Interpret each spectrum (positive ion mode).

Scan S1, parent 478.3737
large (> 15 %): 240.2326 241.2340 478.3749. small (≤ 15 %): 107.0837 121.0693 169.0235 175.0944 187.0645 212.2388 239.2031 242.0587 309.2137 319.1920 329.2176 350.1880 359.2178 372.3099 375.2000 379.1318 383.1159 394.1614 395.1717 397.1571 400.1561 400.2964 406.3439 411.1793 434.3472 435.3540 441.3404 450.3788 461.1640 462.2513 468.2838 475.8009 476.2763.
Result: Tentative formulas, best first: C25H52NO7+, score 0.30. Eluted at 6.1 min.

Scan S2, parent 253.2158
large (> 15 %): 83.0876 97.1001 [C7H13+] 107.0813 119.0844 [C9H11+] 139.1118 [C9H15O+] 153.1320 170.1597 179.1439 [C12H19O+] 183.1399 [C11H19O2+] 207.2028 210.1237 217.1948 [C16H25+] 235.2033 [C16H27O+]. small (≤ 15 %): 101.0654 113.1299 123.0803 [C8H11O+] 123.1156 [C9H15+] 137.0970 [C9H13O+] 137.1342 [C10H17+] 140.1364 153.0525 161.1137 170.1102 171.1320 175.1503 191.1936 195.2075 247.0822.
Result: C16H29O2+; most likely C16H28O2 as [M+H]+. No structure assigned. Confidence 0.82. Eluted at 5.8 min.
Structure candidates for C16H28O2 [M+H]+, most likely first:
  5-dodec-3-enyloxolan-2-one, CCCCCCCCC=CCCC1CCC(=O)O1, p=0.10
  Wortmannine F, CCCCCCCCCC1OC(=O)C(C)=CC1C, p=0.04
  5-[(Z)-dodec-1-enyl]oxolan-2-one, CCCCCCCCCCC=CC1CCC(=O)O1, p=0.03
  other, p=0.83

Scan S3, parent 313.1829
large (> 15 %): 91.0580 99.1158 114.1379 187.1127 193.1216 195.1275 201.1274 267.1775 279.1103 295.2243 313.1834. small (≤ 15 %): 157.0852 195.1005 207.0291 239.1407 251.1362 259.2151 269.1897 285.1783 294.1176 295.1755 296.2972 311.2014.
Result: Neutral losses: CH2O2 to 267.1775. By mass alone: 99.1158 C7H15+. Eluted at 5.8 min.

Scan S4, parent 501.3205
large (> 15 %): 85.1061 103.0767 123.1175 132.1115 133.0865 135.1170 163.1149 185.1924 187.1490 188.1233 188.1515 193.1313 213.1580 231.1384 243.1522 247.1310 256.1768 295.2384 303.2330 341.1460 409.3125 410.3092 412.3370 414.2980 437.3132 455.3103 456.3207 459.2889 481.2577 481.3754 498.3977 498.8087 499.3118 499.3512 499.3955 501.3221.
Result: Best ion formula, uncertain: C30H45O6+. Eluted at 5.9 min.

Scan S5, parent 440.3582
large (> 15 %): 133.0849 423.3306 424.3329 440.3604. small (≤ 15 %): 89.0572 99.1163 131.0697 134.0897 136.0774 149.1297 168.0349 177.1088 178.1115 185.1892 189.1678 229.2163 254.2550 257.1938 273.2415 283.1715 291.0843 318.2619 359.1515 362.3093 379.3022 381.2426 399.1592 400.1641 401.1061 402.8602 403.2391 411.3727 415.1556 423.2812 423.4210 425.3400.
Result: Neutral losses: NH3 to 423.3306. Eluted at 6.0 min.

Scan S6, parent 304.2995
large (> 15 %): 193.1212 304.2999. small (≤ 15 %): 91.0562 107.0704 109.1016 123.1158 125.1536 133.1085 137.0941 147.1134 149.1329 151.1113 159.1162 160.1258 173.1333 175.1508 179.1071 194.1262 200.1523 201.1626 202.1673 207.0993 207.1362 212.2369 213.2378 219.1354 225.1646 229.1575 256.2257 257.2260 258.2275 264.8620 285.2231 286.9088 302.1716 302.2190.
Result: Best ion formula, uncertain: C21H38N+. A better scan would help confirm this. Eluted at 5.9 min.

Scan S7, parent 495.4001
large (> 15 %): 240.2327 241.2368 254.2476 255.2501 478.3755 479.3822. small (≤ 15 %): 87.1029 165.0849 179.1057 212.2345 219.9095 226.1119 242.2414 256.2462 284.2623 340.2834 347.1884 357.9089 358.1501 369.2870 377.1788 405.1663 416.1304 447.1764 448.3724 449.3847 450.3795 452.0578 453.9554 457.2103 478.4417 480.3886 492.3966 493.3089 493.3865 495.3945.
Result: Neutral losses: NH3 to 478.3755. Eluted at 6.1 min.

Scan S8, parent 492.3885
large (> 15 %): 254.2478 [C16H32NO+] 492.3893 [C26H54NO7+ (precursor)]. small (≤ 15 %): 212.2475 255.2511 256.2516 448.3682 449.3719 489.2519.
Result: Best ion formula, uncertain: C26H54NO7+. Confidence 0.68. Eluted at 6.1 min.

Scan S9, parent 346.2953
large (> 15 %): 240.2326 [C15H30NO+] 241.2356 346.2947 [C19H40NO4+ (precursor)]. small (≤ 15 %): 95.0872 151.1205 212.2333 227.2337 254.2487 255.2119 258.2348 267.2083 273.1887 299.1519 302.2658 318.2997 [C18H40NO3+] 320.3091 329.1798.
Result: C19H40NO4+; most likely C19H39NO4 as [M+H]+. No structure assigned. Confidence 0.82. Eluted at 6.0 min.
Structure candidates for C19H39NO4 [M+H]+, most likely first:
  CCCCCCCCCCCCN(C=O)CCOCCOCCO (in silico), p=0.15
  other, p=0.85

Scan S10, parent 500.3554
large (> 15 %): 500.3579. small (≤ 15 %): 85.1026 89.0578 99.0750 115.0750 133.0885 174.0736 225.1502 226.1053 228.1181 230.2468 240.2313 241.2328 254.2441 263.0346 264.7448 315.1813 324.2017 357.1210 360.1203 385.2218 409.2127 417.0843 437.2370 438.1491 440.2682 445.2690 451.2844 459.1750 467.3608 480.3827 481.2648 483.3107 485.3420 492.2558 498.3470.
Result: By mass alone: 89.0578 C4H9O2+, 85.1026 C6H13+. Eluted at 6.1 min.

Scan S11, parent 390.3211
large (> 15 %): 240.2322 [C15H30NO+] 390.3226 [C21H44NO5+ (precursor)]. small (≤ 15 %): 212.2347 [C14H30N+] 241.2339 242.2357 346.3003 362.3288 [C20H44NO4+].
Result: C21H44NO5+; most likely C21H43NO5 as [M+H]+. No structure assigned. Confidence 0.82. Eluted at 6.0 min.
Structure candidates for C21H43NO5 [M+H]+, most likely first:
  CCCCCCCCCCCCN(C=O)CCOCCOCCOCCO (in silico), p=0.23
  other, p=0.77

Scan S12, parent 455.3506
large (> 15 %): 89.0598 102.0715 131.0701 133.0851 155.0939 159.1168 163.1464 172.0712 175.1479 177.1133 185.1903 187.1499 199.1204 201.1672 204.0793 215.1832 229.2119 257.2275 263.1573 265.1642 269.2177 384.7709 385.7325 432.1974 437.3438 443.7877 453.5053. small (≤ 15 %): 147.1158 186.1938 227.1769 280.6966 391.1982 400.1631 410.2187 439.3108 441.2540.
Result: Best ion formula, uncertain: C30H47O3+. Eluted at 5.9 min.

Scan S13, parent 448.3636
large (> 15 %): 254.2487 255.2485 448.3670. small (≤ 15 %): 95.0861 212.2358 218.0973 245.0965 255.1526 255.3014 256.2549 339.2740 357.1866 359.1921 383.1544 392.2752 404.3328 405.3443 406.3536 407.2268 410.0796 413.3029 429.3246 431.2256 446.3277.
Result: Tentative formulas, best first: C24H50NO6+, score 0.52. If right, neutral C24H46O6, [M+NH4]+. Eluted at 6.1 min.

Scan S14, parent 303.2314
large (> 15 %): 123.1168 [C9H15+] 149.1341 [C11H17+] 212.2384 257.2267 [C19H29+] 301.2163 303.2324 [C20H31O2+ (precursor)]. small (≤ 15 %): 83.0866 [C6H11+] 91.0545 [C7H7+] 93.0706 [C7H9+] 95.0863 [C7H11+] 109.1017 [C8H13+] 125.1306 [C9H17+] 131.0827 133.1059 134.1047 135.0938 135.1133 139.1108 [C9H15O+] 147.1182 [C11H15+] 150.1342 159.1132 165.1618 [C12H21+] 173.1327 [C13H17+] 173.1685 179.1033 193.1249 201.1659 [C15H21+] 205.1253 219.1351 [C14H19O2+] 248.1758 255.2073 256.2140 258.2301 283.2141 285.2235 [C20H29O+] 301.1803.
Result: Ion formula C20H31O2+; adduct and structure open. Likely class: Prenol lipids. Confidence 1.00. Eluted at 5.9 min.

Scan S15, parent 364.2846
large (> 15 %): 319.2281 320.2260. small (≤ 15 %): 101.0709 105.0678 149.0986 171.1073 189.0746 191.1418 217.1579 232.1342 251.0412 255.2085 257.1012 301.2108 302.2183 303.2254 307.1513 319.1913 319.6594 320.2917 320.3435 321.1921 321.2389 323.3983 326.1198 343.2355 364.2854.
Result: Neutral losses: C2H7N to 319.2281. By mass alone: 101.0709 C4H9N2O+. Eluted at 5.9 min.

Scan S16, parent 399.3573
large (> 15 %): 296.2949 [C19H38NO+] 297.2993 399.3606 [C23H47N2O3+ (precursor)]. small (≤ 15 %): 121.1128 229.1935 231.1649 257.1364 282.2759 291.1194 296.3463 298.3030 319.2974 334.1479 337.1383 341.2081 343.1089 351.1389 357.1500 358.1905 363.1888 364.3170 365.2682 379.3228 380.3004.
Result: [M+H]+ of C23H46N2O3; probably pendecamaine, CCCCCCCCCCCCCCCC(=O)NCCC[N+](C)(C)CC(=O)[O-] or a near isomer. Confidence 0.79. Eluted at 5.8 min.
Structure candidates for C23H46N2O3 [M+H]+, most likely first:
  pendecamaine, CCCCCCCCCCCCCCCC(=O)NCCC[N+](C)(C)CC(=O)[O-], p=0.79
  other, p=0.21

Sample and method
Organism or sample type: Homo sapiens
Instrument: maXis
Preparation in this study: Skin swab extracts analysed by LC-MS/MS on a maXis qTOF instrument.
Material: skin swab extract
Data set: skin swabs
Repository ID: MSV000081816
